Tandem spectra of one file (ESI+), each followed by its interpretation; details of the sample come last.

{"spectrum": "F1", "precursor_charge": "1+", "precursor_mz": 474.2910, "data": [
  {"mz": 83.0493, "intensity": 6, "ion": "C5H7O+"},
  {"mz": 87.0442, "intensity": 100, "ion": "C4H7O2+"},
  {"mz": 89.0598, "intensity": 52, "ion": "C4H9O2+"},
  {"mz": 99.0440, "intensity": 5, "ion": "C5H7O2+"},
  {"mz": 103.0390, "intensity": 46, "ion": "C4H7O3+"},
  {"mz": 109.0650, "intensity": 6, "ion": "C7H9O+"},
  {"mz": 113.0596, "intensity": 5, "ion": "C6H9O2+"},
  {"mz": 117.0547, "intensity": 31, "ion": "C5H9O3+"},
  {"mz": 127.0754, "intensity": 38, "ion": "C7H11O2+"},
  {"mz": 131.0703, "intensity": 8, "ion": "C6H11O3+"},
  {"mz": 133.0859, "intensity": 34, "ion": "C6H13O3+"},
  {"mz": 147.0655, "intensity": 6, "ion": "C6H11O4+"},
  {"mz": 157.0863, "intensity": 15, "ion": "C8H13O3+"},
  {"mz": 177.1125, "intensity": 7, "ion": "C8H17O4+"},
  {"mz": 201.1119, "intensity": 6, "ion": "C10H17O4+"},
  {"mz": 329.1379, "intensity": 6},
  {"mz": 333.1330, "intensity": 5},
  {"mz": 347.1490, "intensity": 6},
  {"mz": 357.1325, "intensity": 6},
  {"mz": 361.1277, "intensity": 5},
  {"mz": 375.1432, "intensity": 11},
  {"mz": 379.1382, "intensity": 5},
  {"mz": 393.1563, "intensity": 12},
  {"mz": 403.1317, "intensity": 7},
  {"mz": 403.1851, "intensity": 5},
  {"mz": 421.1465, "intensity": 16},
  {"mz": 439.1612, "intensity": 15},
  {"mz": 439.2480, "intensity": 9}
]}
Ion C20H44NO11+, likely [M+NH4]+ of C20H40O11; structure open. This scan alone may not settle the call. Estimated probability 0.92. RT 4.8 min.

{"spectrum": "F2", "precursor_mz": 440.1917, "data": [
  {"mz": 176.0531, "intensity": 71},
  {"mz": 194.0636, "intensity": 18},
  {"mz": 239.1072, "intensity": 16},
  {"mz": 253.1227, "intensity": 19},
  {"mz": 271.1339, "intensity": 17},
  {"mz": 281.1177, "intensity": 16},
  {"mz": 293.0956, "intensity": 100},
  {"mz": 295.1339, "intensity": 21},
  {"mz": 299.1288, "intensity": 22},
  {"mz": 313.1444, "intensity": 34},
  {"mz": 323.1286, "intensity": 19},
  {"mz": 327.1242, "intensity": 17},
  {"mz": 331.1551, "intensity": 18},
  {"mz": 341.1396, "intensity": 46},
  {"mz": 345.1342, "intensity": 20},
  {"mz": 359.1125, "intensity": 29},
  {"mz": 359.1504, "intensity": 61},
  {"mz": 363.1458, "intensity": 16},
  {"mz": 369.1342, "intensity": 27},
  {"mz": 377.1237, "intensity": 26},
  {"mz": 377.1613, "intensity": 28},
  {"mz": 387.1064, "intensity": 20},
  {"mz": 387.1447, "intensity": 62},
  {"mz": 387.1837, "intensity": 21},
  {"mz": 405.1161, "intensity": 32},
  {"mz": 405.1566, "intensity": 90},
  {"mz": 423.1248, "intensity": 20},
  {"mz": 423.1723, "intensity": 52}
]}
Ion formula C21H30NO9+; adduct and structure open. This scan alone may not settle the call. RT 4.6 min.

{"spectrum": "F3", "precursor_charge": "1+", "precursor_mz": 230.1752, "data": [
  {"mz": 84.0809, "intensity": 2},
  {"mz": 112.1121, "intensity": 29, "ion": "C7H14N+"},
  {"mz": 130.1227, "intensity": 34, "ion": "C7H16NO+"},
  {"mz": 174.1125, "intensity": 100, "ion": "C8H16NO3+"},
  {"mz": 195.1020, "intensity": 2},
  {"mz": 213.1123, "intensity": 3},
  {"mz": 230.1748, "intensity": 36, "ion": "precursor"}
]}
Likely Icaridin, CCC(C)OC(=O)N1CCCCC1CCO (C12H23NO3, [M+H]+). Class: Piperidines. Estimated probability 0.81. RT 4.6 min.
Possible structures for C12H23NO3 [M+H]+ (probability): Icaridin, CCC(C)OC(=O)N1CCCCC1CCO: 0.81 | none of these: 0.19

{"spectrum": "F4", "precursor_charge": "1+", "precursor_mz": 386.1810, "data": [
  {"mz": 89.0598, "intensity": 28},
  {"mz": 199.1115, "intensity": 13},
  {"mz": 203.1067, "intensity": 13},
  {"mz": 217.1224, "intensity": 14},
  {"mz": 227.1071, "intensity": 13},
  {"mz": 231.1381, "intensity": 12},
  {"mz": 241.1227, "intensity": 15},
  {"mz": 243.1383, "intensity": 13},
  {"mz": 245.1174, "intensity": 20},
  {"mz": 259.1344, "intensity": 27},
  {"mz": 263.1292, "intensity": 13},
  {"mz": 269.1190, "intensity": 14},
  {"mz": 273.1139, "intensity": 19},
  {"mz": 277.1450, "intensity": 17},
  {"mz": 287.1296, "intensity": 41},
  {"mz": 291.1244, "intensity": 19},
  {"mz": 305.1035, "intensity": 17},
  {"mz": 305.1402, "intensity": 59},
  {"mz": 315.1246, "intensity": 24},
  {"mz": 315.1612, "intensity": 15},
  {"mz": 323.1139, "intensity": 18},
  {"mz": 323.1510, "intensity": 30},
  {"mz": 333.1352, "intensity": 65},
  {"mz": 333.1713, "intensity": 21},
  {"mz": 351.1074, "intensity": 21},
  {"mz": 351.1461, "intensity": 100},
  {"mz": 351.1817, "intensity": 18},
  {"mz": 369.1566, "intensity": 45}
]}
Ion formula C18H28NO8+; adduct and structure open. This scan alone may not settle the call. RT 4.8 min.

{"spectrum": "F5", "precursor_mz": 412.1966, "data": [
  {"mz": 131.0703, "intensity": 20, "ion": "C6H11O3+"},
  {"mz": 229.1223, "intensity": 20, "ion": "C15H17O2+"},
  {"mz": 241.1227, "intensity": 23},
  {"mz": 243.1015, "intensity": 21},
  {"mz": 243.1383, "intensity": 20, "ion": "C16H19O2+"},
  {"mz": 257.1172, "intensity": 22},
  {"mz": 267.1379, "intensity": 23, "ion": "C18H19O2+"},
  {"mz": 271.1330, "intensity": 27, "ion": "C17H19O3+"},
  {"mz": 285.1125, "intensity": 31, "ion": "C17H17O4+"},
  {"mz": 285.1487, "intensity": 31, "ion": "C18H21O3+"},
  {"mz": 287.1280, "intensity": 20, "ion": "C17H19O4+"},
  {"mz": 295.1332, "intensity": 20, "ion": "C19H19O3+"},
  {"mz": 299.1278, "intensity": 21, "ion": "C18H19O4+"},
  {"mz": 303.1230, "intensity": 29, "ion": "C17H19O5+"},
  {"mz": 313.1071, "intensity": 29, "ion": "C18H17O5+"},
  {"mz": 313.1437, "intensity": 52, "ion": "C19H21O4+"},
  {"mz": 317.1390, "intensity": 23, "ion": "C18H21O5+"},
  {"mz": 331.1175, "intensity": 65, "ion": "C18H19O6+"},
  {"mz": 331.1546, "intensity": 62, "ion": "C19H23O5+"},
  {"mz": 341.1386, "intensity": 37, "ion": "C20H21O5+"},
  {"mz": 349.1285, "intensity": 60, "ion": "C18H21O7+"},
  {"mz": 349.1657, "intensity": 26, "ion": "C19H25O6+"},
  {"mz": 359.1118, "intensity": 50},
  {"mz": 359.1496, "intensity": 87, "ion": "C20H23O6+"},
  {"mz": 377.1229, "intensity": 100},
  {"mz": 377.1606, "intensity": 100, "ion": "C20H25O7+"},
  {"mz": 395.1332, "intensity": 69},
  {"mz": 395.1724, "intensity": 53}
]}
Ion C20H30NO8+, likely [M+NH4]+ of C20H26O8; structure open. Estimated probability 0.95. RT 4.6 min.

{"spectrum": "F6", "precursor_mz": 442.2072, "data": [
  {"mz": 227.1073, "intensity": 19, "ion": "C15H15O2+"},
  {"mz": 255.1018, "intensity": 18},
  {"mz": 255.1380, "intensity": 18},
  {"mz": 257.1173, "intensity": 18},
  {"mz": 269.1177, "intensity": 18},
  {"mz": 271.1330, "intensity": 21},
  {"mz": 283.1325, "intensity": 20, "ion": "C18H19O3+"},
  {"mz": 287.1278, "intensity": 19},
  {"mz": 297.1124, "intensity": 22, "ion": "C18H17O4+"},
  {"mz": 297.1487, "intensity": 21, "ion": "C19H21O3+"},
  {"mz": 301.1071, "intensity": 20},
  {"mz": 315.1228, "intensity": 36, "ion": "C18H19O5+"},
  {"mz": 315.1594, "intensity": 22, "ion": "C19H23O4+"},
  {"mz": 325.1438, "intensity": 30, "ion": "C20H21O4+"},
  {"mz": 329.1390, "intensity": 20, "ion": "C19H21O5+"},
  {"mz": 333.1334, "intensity": 27, "ion": "C18H21O6+"},
  {"mz": 343.1172, "intensity": 40, "ion": "C19H19O6+"},
  {"mz": 343.1544, "intensity": 48, "ion": "C20H23O5+"},
  {"mz": 361.1278, "intensity": 63, "ion": "C19H21O7+"},
  {"mz": 361.1655, "intensity": 41, "ion": "C20H25O6+"},
  {"mz": 371.1115, "intensity": 19},
  {"mz": 371.1495, "intensity": 37, "ion": "C21H23O6+"},
  {"mz": 379.1389, "intensity": 46, "ion": "C19H23O8+"},
  {"mz": 389.1222, "intensity": 57},
  {"mz": 389.1603, "intensity": 62, "ion": "C21H25O7+"},
  {"mz": 407.1331, "intensity": 100},
  {"mz": 407.1726, "intensity": 56},
  {"mz": 425.1370, "intensity": 46}
]}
Ion C21H32NO9+, likely [M+NH4]+ of C21H28O9; structure open. Estimated probability 0.92. RT 4.7 min.

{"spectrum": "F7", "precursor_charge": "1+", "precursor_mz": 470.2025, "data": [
  {"mz": 109.0648, "intensity": 18, "ion": "C7H9O+"},
  {"mz": 241.1233, "intensity": 18, "ion": "C16H17O2+"},
  {"mz": 255.1381, "intensity": 18, "ion": "C17H19O2+"},
  {"mz": 269.1177, "intensity": 21},
  {"mz": 283.1331, "intensity": 24},
  {"mz": 297.1488, "intensity": 19, "ion": "C19H21O3+"},
  {"mz": 301.1440, "intensity": 17, "ion": "C18H21O4+"},
  {"mz": 311.1282, "intensity": 25, "ion": "C19H19O4+"},
  {"mz": 315.1225, "intensity": 18},
  {"mz": 325.1437, "intensity": 27, "ion": "C20H21O4+"},
  {"mz": 327.1598, "intensity": 18, "ion": "C20H23O4+"},
  {"mz": 329.1387, "intensity": 29, "ion": "C19H21O5+"},
  {"mz": 343.1170, "intensity": 18, "ion": "C19H19O6+"},
  {"mz": 343.1545, "intensity": 37, "ion": "C20H23O5+"},
  {"mz": 353.1381, "intensity": 29, "ion": "C21H21O5+"},
  {"mz": 357.1331, "intensity": 22, "ion": "C20H21O6+"},
  {"mz": 361.1670, "intensity": 17},
  {"mz": 371.1493, "intensity": 59, "ion": "C21H23O6+"},
  {"mz": 375.1446, "intensity": 21, "ion": "C20H23O7+"},
  {"mz": 389.1211, "intensity": 26},
  {"mz": 389.1598, "intensity": 69, "ion": "C21H25O7+"},
  {"mz": 399.1418, "intensity": 46},
  {"mz": 407.1322, "intensity": 20},
  {"mz": 407.1780, "intensity": 30, "ion": "C17H29NO10+•"},
  {"mz": 417.1538, "intensity": 93, "ion": "C22H25O8+"},
  {"mz": 435.1200, "intensity": 22},
  {"mz": 435.1688, "intensity": 100},
  {"mz": 453.1840, "intensity": 34}
]}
Ion formula C22H32NO10+; adduct and structure open. Estimated probability 0.99. RT 4.8 min.

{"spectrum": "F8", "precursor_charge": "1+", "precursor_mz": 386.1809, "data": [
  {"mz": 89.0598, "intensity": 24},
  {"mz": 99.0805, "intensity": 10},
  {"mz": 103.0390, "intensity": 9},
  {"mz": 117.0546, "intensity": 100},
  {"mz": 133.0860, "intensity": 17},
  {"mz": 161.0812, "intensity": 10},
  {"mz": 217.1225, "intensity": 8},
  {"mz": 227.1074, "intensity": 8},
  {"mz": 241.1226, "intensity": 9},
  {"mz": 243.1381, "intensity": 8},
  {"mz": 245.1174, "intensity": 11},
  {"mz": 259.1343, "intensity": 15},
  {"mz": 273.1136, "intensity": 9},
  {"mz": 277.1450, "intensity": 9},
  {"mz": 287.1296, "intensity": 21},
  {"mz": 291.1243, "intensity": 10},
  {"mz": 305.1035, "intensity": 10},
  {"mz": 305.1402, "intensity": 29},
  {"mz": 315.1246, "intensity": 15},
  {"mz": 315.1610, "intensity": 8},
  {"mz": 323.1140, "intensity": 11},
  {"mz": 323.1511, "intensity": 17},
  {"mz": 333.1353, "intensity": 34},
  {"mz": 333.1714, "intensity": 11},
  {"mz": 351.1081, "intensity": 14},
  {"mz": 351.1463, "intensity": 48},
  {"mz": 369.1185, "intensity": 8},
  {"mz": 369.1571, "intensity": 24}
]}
Ion C18H28NO8+, likely [M+NH4]+ of C18H24O8; structure open. RT 4.7 min.

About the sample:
Source given for the study: environmental samples
Acquired on: Q Exactive
Study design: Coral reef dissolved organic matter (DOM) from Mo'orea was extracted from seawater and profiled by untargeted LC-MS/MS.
Method: Q Exactive LC-MS/MS, PPL extract
Material: seawater DOM (PPL extract)
Setting: coral reef, Mo'orea
Study: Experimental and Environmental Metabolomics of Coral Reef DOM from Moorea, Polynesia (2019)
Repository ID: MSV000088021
